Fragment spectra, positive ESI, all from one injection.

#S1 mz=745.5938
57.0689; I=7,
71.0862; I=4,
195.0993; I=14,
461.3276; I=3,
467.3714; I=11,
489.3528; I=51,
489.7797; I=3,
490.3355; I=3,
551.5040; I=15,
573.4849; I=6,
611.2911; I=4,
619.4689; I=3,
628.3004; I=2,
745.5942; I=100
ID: Ion C44H82NaO7+, likely [M+Na]+ of C44H82O7; structure open. RT = 18.4 min.
Structure candidates for C44H82O7 [M+Na]+, most likely first: CCCCCCCCCCCCCCCC(=O)OCC(COC(=O)CCCCCCCCCCCCCCC)OC(=O)CC(C)C(C)C(C)C=O 0.17; not listed 0.83
Fragment ions: m/z 745.5942 precursor; m/z 551.5040 C35H67O4+; m/z 489.3528 C28H50NaO5+; m/z 195.0993 C9H16NaO3+; m/z 71.0862 C5H11+; m/z 57.0689 C4H9+

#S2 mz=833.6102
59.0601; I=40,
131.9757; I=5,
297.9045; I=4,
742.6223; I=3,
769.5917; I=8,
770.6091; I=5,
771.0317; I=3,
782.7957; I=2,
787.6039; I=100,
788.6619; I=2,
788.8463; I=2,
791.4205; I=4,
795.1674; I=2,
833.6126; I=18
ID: Mass differences fit CH2O2 to 787.6039. Fragments with one fitting formula: 59.0601 C2H7N2+. RT = 18.5 min

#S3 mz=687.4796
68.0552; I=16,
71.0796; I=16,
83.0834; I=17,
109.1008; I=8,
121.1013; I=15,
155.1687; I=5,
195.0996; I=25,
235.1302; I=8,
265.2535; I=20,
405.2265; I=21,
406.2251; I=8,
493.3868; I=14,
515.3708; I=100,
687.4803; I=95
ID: Best ion formula, uncertain: C39H68NaO8+. RT = 18.6 min.
Fragment ions: m/z 687.4803 precursor; m/z 405.2265 C23H33O6+; m/z 265.2535 C18H33O+; m/z 235.1302 C12H20NaO3+; m/z 195.0996 C9H16NaO3+; m/z 121.1013 C9H13+; m/z 109.1008 C8H13+

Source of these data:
Sample origin: Aspergillus section Flavi
Acquired on: Agilent Quadrupole Time-of-Flight LC/MS
Study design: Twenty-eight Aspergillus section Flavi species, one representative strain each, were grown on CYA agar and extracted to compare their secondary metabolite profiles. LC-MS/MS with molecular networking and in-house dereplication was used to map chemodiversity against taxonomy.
Sample: material: agar culture plugs; time: 7 days; medium: Czapek yeast agar (CYA); extract: isopropanol:ethyl acetate (1:3) with 1% formic acid
Title: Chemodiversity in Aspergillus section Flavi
